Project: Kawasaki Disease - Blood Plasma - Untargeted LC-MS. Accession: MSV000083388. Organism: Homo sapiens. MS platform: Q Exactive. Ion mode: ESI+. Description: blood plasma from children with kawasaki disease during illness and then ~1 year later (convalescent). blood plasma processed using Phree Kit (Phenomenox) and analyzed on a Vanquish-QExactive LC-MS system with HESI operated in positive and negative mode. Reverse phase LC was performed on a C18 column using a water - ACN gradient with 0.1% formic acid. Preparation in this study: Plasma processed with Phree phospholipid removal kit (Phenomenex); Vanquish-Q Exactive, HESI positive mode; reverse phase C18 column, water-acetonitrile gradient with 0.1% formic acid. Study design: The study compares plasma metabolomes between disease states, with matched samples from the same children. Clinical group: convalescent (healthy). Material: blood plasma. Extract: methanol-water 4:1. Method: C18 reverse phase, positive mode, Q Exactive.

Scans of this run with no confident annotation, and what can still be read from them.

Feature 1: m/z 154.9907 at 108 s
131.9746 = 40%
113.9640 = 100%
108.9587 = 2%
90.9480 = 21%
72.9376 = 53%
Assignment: Reads as inorganic or metal-containing ion. Estimated probability 0.80.

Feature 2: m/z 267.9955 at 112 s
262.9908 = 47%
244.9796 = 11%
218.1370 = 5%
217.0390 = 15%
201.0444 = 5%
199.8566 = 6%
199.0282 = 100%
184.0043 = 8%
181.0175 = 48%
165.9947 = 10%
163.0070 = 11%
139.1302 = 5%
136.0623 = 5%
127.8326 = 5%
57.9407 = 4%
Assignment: Reads as metal adduct ion. Estimated probability 0.72.

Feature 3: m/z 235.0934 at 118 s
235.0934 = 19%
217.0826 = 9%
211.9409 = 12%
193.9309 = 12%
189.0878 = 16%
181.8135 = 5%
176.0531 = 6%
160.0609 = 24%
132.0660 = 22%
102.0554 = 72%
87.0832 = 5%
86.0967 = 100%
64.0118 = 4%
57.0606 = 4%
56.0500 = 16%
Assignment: Tentatively Ethylenediaminetriacetic acid, O=C(O)CNCCN(CC(=O)O)CC(=O)O (C8H14N2O6, [M+H]+). Likely class: Carboxylic acids and derivatives. Estimated probability 0.65.
Peaks: 56.0500: C3H6N+; 86.0967: C5H12N+; 102.0554: C4H8NO2+; 132.0660: C5H10NO3+; 160.0609: C6H10NO4+ loss of C2H5NO2; 189.0878: C7H13N2O4+ loss of CH2O2; 217.0826: C8H13N2O5+ loss of H2O; 235.0934: C8H15N2O6+ (precursor)
Chance of each structure for C8H14N2O6 [M+H]+: Ethylenediaminetriacetic acid, O=C(O)CNCCN(CC(=O)O)CC(=O)O, p=65%; other, p=35%

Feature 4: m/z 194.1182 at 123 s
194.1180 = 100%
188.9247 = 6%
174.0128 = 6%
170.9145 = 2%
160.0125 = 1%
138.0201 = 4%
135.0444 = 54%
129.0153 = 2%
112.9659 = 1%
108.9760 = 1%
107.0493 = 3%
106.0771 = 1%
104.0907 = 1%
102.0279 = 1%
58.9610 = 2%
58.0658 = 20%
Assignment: Likely formula C11H16NO2 ([M]+, ion C11H16NO2+). Estimated probability 0.78.
Peaks: 58.0658: C3H8N+; 107.0493: C7H7O+ loss of C4H9NO; 135.0444: C8H7O2+ loss of C3H9N; 194.1180: C11H16NO2+ (precursor)
Chance of each structure for C11H16NO2 [M]+: (4-carboxyphenyl)methyl-trimethylazanium, C[N+](C)(C)Cc1ccc(C(=O)O)cc1, p=48%; (3-carboxyphenyl)methyl-trimethylazanium, C[N+](C)(C)Cc1cccc(C(=O)O)c1, p=3%; other, p=49%

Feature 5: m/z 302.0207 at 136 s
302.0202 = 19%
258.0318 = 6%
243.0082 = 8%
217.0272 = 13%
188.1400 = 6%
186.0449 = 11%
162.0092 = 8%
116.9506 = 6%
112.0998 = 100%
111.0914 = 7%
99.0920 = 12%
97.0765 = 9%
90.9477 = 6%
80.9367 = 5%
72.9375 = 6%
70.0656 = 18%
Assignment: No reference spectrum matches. No formula scored well. Fragments with one fitting formula: 99.0920 C5H11N2+, 97.0765 C5H9N2+, 70.0656 C4H8N+. Often a marker: 70.0656 (proline immonium); isomers are possible.

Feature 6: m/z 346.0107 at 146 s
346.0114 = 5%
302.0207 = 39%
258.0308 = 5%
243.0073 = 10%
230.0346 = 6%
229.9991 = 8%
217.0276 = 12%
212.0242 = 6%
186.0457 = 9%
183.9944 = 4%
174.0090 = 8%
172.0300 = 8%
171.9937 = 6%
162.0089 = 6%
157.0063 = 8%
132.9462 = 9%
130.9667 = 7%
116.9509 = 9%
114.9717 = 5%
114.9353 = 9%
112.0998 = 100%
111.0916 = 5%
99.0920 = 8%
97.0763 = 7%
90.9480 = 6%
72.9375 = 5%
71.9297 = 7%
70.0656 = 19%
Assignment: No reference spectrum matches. Formula candidates: C9H13KN3O7S+ (79% of fragment height). Mass differences fit CO2 to 302.0207. Fragments with one fitting formula: 99.0920 C5H11N2+, 97.0763 C5H9N2+, 70.0656 C4H8N+. Often a marker: 70.0656 (proline immonium); isomers are possible.

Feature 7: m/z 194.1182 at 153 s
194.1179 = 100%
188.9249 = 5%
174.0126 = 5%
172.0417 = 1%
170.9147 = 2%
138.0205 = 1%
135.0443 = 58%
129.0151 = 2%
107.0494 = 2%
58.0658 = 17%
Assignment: Likely formula C11H16NO2 ([M]+, ion C11H16NO2+). Estimated probability 0.78.
Peaks: 58.0658: C3H8N+; 135.0443: C8H7O2+ loss of C3H9N; 194.1179: C11H16NO2+ (precursor)
Chance of each structure for C11H16NO2 [M]+: (4-carboxyphenyl)methyl-trimethylazanium, C[N+](C)(C)Cc1ccc(C(=O)O)cc1, p=48%; (3-carboxyphenyl)methyl-trimethylazanium, C[N+](C)(C)Cc1cccc(C(=O)O)c1, p=3%; other, p=49%

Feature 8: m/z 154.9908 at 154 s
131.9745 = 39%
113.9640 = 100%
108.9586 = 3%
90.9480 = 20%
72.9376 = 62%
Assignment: Reads as inorganic or metal-containing ion. Estimated probability 0.80.

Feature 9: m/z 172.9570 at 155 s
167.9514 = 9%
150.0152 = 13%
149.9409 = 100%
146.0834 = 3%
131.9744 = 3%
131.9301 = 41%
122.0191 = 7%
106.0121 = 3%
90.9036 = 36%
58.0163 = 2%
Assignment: Reads as inorganic or metal-containing ion. Estimated probability 0.80.

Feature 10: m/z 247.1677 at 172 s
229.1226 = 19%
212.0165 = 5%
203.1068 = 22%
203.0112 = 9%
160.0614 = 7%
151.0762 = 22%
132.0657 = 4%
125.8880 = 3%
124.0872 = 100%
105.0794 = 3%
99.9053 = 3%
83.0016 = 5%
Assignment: The ion is C12H19N6+. A better scan would help confirm this. Estimated probability 0.90.
Peaks: 124.0872: C6H10N3+; 160.0614: C7H6N5+ loss of C5H13N

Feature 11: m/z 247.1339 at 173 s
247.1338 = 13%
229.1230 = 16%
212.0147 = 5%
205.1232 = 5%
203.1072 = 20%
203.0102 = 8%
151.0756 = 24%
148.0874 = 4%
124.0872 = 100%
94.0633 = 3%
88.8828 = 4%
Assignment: The ion is C15H19O3+.

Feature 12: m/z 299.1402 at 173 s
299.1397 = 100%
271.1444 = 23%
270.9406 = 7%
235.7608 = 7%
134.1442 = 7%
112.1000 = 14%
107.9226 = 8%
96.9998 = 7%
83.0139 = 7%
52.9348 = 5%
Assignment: Best ion formula, uncertain: C17H19N2O3+. A better scan would help confirm this. Estimated probability 0.86.
Peaks: 83.0139: C4H3O2+; 271.1444: C16H19N2O2+ loss of CO; 299.1397: C17H19N2O3+ (precursor)
Chance of each structure for C17H18N2O3 [M+H]+: COc1cc(-c2cc(C)n(C)n2)cc2oc(=O)c(C)c(C)c12, p=8%; CCc1cc(=O)n(C)c2c3c4c(cc12)C(C)=CC(O)N4CO3, p=4%; CCCc1cc(=O)n(C)c2c(O)c3[nH]c(=O)cc(C)c3cc12, p=3%; other, p=85%

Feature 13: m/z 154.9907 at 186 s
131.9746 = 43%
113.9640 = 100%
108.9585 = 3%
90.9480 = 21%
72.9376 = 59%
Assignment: Reads as inorganic or metal-containing ion. Estimated probability 0.80.

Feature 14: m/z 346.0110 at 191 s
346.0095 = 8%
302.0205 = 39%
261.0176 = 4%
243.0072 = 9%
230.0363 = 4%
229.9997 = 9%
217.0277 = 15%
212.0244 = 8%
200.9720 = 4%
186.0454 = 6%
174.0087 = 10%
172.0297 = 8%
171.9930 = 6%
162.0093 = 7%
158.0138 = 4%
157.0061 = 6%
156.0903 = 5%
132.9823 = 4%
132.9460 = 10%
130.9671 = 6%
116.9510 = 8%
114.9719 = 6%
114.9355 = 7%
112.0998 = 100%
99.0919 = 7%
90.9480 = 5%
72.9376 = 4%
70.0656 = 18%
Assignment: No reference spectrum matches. Formula candidates: C9H13KN3O7S+ (84% of fragment height). Mass differences fit CO2 to 302.0205. Fragments with one fitting formula: 99.0919 C5H11N2+, 70.0656 C4H8N+. Often a marker: 70.0656 (proline immonium); isomers are possible.

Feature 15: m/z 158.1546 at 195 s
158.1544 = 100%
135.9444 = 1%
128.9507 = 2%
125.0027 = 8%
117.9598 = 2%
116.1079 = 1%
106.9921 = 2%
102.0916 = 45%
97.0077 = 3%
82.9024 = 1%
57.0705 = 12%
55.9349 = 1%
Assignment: The ion is C9H20NO+. A better scan would help confirm this. Estimated probability 0.98.
Peaks: 57.0705: C4H9+; 102.0916: C5H12NO+ loss of C4H8; 158.1544: C9H20NO+ (precursor)

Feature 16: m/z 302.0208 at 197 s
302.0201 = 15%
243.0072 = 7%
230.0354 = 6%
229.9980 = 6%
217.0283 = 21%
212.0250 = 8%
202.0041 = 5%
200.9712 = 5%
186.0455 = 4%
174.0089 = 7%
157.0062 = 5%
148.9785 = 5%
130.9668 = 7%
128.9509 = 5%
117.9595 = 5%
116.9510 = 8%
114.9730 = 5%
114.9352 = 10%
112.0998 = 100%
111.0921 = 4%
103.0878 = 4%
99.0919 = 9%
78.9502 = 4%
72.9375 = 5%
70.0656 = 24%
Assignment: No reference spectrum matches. No formula scored well. Fragments with one fitting formula: 99.0919 C5H11N2+, 70.0656 C4H8N+. Often a marker: 70.0656 (proline immonium); isomers are possible.

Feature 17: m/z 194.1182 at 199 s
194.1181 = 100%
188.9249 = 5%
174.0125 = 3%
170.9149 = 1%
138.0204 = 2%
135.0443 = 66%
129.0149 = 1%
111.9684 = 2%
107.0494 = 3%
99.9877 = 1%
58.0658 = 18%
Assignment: Likely formula C11H16NO2 ([M]+, ion C11H16NO2+). A better scan would help confirm this. Estimated probability 0.70.
Peaks: 58.0658: C3H8N+; 107.0494: C7H7O+ loss of C4H9NO; 135.0443: C8H7O2+ loss of C3H9N; 194.1181: C11H16NO2+ (precursor)
Chance of each structure for C11H16NO2 [M]+: (4-carboxyphenyl)methyl-trimethylazanium, C[N+](C)(C)Cc1ccc(C(=O)O)cc1, p=43%; (3-carboxyphenyl)methyl-trimethylazanium, C[N+](C)(C)Cc1cccc(C(=O)O)c1, p=3%; other, p=54%

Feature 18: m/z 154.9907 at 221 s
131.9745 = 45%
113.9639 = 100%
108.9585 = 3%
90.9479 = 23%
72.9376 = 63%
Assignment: Reads as inorganic or metal-containing ion. Estimated probability 0.80.

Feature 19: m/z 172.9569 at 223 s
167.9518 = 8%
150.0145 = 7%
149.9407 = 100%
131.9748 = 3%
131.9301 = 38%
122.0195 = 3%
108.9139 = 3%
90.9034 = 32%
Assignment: Reads as inorganic or metal-containing ion. Estimated probability 0.80.
